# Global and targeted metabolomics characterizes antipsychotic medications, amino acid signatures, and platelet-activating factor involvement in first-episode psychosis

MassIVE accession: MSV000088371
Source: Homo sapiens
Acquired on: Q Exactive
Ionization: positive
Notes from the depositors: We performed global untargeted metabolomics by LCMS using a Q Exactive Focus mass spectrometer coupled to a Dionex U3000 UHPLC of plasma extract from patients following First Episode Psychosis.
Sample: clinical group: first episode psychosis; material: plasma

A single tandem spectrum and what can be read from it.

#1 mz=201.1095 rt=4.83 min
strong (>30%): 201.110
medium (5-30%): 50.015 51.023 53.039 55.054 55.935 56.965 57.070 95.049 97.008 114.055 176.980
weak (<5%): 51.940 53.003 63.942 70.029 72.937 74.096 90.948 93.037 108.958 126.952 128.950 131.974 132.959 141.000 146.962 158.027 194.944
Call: Likely inorganic or metal-containing ion. A better scan would help confirm this.
